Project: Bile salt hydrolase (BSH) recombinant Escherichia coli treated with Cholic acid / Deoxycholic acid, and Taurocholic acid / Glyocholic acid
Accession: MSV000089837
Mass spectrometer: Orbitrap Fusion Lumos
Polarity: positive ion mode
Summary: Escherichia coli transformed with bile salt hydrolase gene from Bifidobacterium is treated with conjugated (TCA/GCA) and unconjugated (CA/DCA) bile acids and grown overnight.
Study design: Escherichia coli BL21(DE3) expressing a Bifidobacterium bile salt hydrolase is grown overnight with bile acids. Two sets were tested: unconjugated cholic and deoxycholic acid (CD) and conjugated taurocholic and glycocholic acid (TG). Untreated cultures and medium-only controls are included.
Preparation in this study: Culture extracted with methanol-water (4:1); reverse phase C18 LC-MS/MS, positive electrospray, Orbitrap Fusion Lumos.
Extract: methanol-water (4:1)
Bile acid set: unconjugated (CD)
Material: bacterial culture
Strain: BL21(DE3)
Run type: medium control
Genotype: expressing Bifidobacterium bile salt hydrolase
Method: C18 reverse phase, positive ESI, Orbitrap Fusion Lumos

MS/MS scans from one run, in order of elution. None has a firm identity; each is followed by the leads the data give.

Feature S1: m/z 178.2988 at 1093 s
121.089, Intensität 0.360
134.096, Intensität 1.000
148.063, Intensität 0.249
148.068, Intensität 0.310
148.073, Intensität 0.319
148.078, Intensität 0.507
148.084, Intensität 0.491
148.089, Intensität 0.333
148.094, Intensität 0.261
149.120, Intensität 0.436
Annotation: Not annotated.

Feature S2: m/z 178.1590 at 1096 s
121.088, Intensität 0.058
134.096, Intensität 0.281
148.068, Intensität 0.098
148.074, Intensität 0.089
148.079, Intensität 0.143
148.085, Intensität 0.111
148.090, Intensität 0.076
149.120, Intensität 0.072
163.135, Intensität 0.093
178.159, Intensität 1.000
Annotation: C12H20N+; most likely C12H19N as [M+H]+. No structure assigned.

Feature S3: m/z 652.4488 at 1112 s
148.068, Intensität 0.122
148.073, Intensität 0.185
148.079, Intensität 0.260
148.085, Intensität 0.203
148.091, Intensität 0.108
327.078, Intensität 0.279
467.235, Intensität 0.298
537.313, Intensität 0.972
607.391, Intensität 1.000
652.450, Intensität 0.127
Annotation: Precursor loses C2H7N to 607.391.

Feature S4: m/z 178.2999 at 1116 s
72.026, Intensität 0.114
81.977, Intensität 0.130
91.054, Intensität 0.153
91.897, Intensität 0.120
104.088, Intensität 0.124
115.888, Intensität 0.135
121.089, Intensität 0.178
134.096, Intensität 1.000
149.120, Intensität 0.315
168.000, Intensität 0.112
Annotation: Not annotated.

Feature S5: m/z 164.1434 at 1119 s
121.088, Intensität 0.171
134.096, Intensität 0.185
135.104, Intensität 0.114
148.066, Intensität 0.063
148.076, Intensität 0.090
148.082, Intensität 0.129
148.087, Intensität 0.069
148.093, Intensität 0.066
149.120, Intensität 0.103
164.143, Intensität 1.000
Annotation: The ion is C11H18N+.

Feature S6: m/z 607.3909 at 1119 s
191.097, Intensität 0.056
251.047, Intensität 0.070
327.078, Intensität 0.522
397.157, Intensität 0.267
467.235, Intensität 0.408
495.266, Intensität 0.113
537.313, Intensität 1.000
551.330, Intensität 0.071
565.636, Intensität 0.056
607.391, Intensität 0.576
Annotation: Peaks explained: 537.313 C33H46O4P+, 467.235 C28H36O4P+, 327.078 C18H16O4P+. C38H56O4P+; most likely C38H55O4P as [M+H]+. No structure assigned. Class: Organic phosphoric acids and derivatives. (p = 0.84).
Possible structures for C38H55O4P [M+H]+ (probability): CCC(C)(C)c1ccc(OP(=O)(Oc2ccccc2)Oc2ccc(C(C)(C)CC)cc2C(C)(C)CC)c(C(C)(C)CC)c1 (in silico), p=10%; CCC(C)(C)c1ccc(OP(=O)(Oc2ccc(C(C)(C)CC)cc2)Oc2ccc(C(C)(C)CC)cc2C(C)(C)CC)cc1 (in silico), p=6%; something else, p=84%

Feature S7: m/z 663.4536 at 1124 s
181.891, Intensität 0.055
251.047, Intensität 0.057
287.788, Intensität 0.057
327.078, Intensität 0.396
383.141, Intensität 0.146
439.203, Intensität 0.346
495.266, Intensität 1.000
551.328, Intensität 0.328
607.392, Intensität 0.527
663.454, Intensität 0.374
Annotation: Peaks explained: 607.392 C38H56O4P+, 495.266 C30H40O4P+. Likely Tris(2,4-di-tert-butylphenyl)phosphate, CC(C)(C)c1ccc(OP(=O)(Oc2ccc(C(C)(C)C)cc2C(C)(C)C)Oc2ccc(C(C)(C)C)cc2C(C)(C)C)c(C(C)(C)C)c1 (C42H63O4P, [M+H]+). Class: Organic phosphoric acids and derivatives. (p = 0.76).
Possible structures for C42H63O4P [M+H]+ (probability): Tris(2,4-di-tert-butylphenyl)phosphate, CC(C)(C)c1ccc(OP(=O)(Oc2ccc(C(C)(C)C)cc2C(C)(C)C)Oc2ccc(C(C)(C)C)cc2C(C)(C)C)c(C(C)(C)C)c1, p=76%; tris(3,5-ditert-butylphenyl) phosphate, CC(C)(C)c1cc(OP(=O)(Oc2cc(C(C)(C)C)cc(C(C)(C)C)c2)Oc2cc(C(C)(C)C)cc(C(C)(C)C)c2)cc(C(C)(C)C)c1, p=4%; something else, p=20%

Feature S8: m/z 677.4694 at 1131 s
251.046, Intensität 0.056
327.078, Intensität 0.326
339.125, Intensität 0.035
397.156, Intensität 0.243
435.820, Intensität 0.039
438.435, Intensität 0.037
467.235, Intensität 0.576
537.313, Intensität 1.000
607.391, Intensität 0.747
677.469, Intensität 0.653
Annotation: Peaks explained: 607.391 C38H56O4P+, 537.313 C33H46O4P+, 467.235 C28H36O4P+. Tentative composition C43H66O4P+. (p = 0.67).
Possible structures for C43H65O4P [M+H]+ (probability): CCC(C)(C)c1ccc(OP(=O)(Oc2ccc(C(C)(C)CC)cc2C(C)(C)CC)Oc2ccc(C(C)(C)CC)cc2C(C)(C)CC)cc1 (in silico), p=17%; something else, p=83%
